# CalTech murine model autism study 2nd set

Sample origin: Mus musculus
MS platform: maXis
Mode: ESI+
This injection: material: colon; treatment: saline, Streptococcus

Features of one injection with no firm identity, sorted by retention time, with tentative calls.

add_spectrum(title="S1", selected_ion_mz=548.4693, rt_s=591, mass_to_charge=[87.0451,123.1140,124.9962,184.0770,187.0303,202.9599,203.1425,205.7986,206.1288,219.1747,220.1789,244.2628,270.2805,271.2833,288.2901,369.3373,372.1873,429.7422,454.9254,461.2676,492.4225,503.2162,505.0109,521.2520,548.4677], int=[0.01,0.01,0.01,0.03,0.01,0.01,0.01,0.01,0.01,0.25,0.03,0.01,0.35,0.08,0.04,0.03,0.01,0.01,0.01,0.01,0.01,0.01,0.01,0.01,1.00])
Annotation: Formula candidates: C34H62NO4+ (score 0.82, explains 55%). Under C34H62NO4+: fragment formulas: 369.3373 C23H45O3+, 288.2901 C17H38NO2+, 270.2805 C17H36NO+, 219.1747 C15H23O+, 184.0770 C12H10NO+.

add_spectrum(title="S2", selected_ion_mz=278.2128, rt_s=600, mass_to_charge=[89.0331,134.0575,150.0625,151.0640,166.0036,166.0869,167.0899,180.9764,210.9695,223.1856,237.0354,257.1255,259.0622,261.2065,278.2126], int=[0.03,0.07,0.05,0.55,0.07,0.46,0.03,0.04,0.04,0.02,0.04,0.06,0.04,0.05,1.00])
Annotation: Likely 2-Ethylhexyl 4-(dimethylamino)benzoate, CCCCC(CC)COC(=O)c1ccc(N(C)C)cc1 (C17H27NO2, [M+H]+). A better scan would help confirm this.
Peak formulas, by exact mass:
  151.0640 C8H9NO2+•
  166.0869 C9H12NO2+ (*OC(=O)c1ccc(N(C)C)cc1)
  278.2126 C17H28NO2+ precursor
Structure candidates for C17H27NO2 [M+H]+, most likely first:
  2-Ethylhexyl 4-(dimethylamino)benzoate, CCCCC(CC)COC(=O)c1ccc(N(C)C)cc1 (0.90)
  not listed (0.10)

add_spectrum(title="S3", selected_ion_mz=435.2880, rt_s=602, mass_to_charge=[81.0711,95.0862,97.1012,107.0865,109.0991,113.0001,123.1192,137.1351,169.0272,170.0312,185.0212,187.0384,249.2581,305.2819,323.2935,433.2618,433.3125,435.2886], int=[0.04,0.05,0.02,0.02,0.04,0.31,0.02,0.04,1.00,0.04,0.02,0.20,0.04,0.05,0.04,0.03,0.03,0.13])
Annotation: Low-mass fragments fit 95.0862 C7H11+. Formula candidates: C27H40NaO3+ (score 0.09, explains 76%).

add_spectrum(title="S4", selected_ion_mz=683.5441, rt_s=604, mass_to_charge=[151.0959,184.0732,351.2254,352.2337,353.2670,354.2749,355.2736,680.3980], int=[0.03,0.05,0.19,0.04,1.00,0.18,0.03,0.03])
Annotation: The ion is C38H76NaO8+. A better scan would help confirm this.
Peak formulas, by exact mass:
  353.2670 C19H38NaO4+

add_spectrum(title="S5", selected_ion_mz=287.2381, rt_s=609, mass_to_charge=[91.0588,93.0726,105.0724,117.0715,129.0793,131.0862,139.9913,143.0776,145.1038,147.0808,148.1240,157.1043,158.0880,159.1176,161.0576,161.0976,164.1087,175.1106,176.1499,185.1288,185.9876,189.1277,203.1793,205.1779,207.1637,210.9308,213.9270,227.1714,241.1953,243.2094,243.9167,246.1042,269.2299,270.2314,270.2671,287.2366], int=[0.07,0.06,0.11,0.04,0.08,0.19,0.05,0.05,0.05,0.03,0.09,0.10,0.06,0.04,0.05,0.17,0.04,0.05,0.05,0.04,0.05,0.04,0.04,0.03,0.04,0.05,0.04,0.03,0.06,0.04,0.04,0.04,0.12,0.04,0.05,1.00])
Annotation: Low-mass fragments fit 159.1176 C12H15+, 131.0862 C10H11+.

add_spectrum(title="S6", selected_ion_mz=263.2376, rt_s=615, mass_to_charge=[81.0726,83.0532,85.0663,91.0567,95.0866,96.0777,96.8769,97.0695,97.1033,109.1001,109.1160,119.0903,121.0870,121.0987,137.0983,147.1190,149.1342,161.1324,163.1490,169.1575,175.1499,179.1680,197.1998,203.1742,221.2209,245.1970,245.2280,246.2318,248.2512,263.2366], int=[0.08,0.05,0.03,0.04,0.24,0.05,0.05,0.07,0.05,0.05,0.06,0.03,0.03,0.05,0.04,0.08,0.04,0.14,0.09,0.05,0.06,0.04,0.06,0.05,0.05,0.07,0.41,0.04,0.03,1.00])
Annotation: Neutral losses: H2O to 245.2280. Low-mass fragments fit 163.1490 C12H19+, 149.1342 C11H17+, 95.0866 C7H11+.

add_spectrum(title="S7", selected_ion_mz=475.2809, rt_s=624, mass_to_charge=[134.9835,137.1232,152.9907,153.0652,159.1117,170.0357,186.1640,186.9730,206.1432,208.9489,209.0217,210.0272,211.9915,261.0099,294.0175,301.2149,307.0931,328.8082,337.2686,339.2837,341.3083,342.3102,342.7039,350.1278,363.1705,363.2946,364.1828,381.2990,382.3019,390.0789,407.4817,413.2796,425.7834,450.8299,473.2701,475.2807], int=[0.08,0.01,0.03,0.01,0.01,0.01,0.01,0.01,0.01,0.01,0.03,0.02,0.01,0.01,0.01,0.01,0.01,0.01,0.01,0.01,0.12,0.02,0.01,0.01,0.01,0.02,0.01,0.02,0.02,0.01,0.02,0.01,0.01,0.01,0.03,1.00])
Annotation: Probably LPA 19:0, C22H45O7P, as [M+Na]+.
Peak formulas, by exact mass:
  134.9835 CH5NaO4P+
  307.0931 C10H21NaO7P+
  341.3083 C21H41O3+
  381.2990 C21H42NaO4+
  413.2796 C21H43NaO4P+
  475.2807 C22H45NaO7P+ precursor

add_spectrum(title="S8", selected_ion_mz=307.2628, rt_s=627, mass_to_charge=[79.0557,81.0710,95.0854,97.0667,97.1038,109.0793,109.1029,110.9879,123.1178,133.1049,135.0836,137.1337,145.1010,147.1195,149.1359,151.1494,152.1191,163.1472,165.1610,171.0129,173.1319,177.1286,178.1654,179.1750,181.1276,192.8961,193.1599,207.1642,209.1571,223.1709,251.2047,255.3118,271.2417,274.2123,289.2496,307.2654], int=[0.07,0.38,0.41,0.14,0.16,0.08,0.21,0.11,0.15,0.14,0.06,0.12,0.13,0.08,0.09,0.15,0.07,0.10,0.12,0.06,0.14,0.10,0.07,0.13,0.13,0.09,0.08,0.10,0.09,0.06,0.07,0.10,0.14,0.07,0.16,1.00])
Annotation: The ion is C20H35O2+.

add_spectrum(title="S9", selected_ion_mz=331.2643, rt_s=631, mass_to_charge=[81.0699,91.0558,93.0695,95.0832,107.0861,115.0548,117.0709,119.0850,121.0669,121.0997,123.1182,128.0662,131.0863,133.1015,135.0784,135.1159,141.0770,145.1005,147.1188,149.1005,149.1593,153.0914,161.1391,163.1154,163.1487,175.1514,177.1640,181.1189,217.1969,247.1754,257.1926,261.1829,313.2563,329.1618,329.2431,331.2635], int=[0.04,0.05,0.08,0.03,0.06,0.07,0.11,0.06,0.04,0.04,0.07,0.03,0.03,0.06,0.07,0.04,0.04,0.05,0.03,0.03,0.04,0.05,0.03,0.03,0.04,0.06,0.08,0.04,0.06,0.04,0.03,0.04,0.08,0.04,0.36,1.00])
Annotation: The ion is C22H35O2+.

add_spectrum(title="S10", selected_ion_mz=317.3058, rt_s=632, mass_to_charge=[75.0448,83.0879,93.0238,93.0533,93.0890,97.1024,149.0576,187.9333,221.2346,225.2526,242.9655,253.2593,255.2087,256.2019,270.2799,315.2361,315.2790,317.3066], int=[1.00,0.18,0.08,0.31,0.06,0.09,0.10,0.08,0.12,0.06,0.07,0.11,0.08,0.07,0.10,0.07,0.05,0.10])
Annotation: Tentatively the lipid MG O-16:0 (C19H40O3, [M+H]+).
Peak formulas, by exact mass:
  75.0448 C3H7O2+
  97.1024 C7H13+
  317.3066 C19H41O3+ precursor

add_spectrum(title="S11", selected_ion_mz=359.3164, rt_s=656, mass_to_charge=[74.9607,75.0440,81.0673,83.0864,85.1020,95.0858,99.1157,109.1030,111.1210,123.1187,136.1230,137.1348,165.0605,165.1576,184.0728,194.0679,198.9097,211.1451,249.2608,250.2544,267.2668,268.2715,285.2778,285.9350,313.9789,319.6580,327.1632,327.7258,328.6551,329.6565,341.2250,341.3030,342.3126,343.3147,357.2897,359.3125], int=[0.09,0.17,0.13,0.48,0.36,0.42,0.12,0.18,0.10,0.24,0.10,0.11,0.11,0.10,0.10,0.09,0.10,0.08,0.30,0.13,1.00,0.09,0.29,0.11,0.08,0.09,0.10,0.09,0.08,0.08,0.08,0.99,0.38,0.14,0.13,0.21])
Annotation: The ion is C21H43O4+. A better scan would help confirm this.

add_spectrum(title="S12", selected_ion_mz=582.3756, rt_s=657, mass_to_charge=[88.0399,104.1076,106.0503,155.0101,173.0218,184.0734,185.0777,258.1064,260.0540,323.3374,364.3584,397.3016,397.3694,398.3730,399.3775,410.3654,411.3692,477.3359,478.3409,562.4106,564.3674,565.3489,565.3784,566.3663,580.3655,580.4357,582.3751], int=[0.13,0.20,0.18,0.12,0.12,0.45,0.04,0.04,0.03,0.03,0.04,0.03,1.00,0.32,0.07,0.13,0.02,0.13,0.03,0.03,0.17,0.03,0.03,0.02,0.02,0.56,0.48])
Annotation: Tentatively the lipid LPS 22:0 (C28H56NO9P, [M+H]+).
Peak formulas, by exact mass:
  88.0399 C3H6NO2+
  104.1076 C5H14NO+
  106.0503 C3H8NO3+
  173.0218 C3H10O6P+
  184.0734 C5H15NO4P+
  397.3694 C25H49O3+
  410.3654 C25H48NO3+
  477.3359 C25H50O6P+
  564.3674 C28H55NO8P+
  582.3751 C28H57NO9P+ precursor

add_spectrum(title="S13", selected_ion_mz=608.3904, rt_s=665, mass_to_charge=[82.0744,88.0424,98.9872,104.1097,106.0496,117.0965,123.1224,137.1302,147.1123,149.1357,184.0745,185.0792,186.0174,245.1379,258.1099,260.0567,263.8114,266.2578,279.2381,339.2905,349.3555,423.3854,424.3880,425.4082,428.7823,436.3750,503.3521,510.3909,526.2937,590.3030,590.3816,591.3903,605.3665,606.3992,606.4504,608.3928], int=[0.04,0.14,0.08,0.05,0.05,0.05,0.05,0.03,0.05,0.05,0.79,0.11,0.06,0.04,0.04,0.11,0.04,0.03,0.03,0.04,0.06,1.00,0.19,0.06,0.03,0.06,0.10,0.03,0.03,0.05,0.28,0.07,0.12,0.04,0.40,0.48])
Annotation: Tentatively the lipid LPS 24:1 (C30H58NO9P, [M+H]+). A better scan would help confirm this.
Peak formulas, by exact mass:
  106.0496 C3H8NO3+
  184.0745 C5H15NO4P+
  186.0174 C3H9NO6P+
  423.3854 C27H51O3+
  503.3521 C27H52O6P+
  608.3928 C30H59NO9P+ precursor

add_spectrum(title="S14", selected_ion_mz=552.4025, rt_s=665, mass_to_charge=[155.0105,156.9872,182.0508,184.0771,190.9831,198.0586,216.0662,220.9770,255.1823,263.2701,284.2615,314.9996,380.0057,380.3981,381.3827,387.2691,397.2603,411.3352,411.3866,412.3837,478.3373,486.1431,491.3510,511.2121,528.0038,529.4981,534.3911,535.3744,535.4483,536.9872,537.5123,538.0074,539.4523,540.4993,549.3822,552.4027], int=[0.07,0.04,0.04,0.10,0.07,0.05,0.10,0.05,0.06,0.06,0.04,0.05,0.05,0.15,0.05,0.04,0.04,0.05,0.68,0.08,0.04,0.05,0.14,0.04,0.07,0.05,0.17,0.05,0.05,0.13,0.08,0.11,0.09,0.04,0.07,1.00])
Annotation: Tentative composition C28H59NO7P+.
Peak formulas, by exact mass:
  155.0105 C3H8O5P+
  184.0771 C12H10NO+
  284.2615 C17H34NO2+
  411.3866 C26H51O3+
  491.3510 C26H52O6P+
  552.4027 C28H59NO7P+ precursor

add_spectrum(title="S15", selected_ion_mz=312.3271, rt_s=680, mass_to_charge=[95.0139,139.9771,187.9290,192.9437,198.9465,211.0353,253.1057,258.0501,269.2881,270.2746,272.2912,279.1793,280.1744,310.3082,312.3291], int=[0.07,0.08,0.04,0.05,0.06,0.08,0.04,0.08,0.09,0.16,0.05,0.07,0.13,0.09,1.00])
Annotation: Tentative composition C20H42NO+. A better scan would help confirm this.
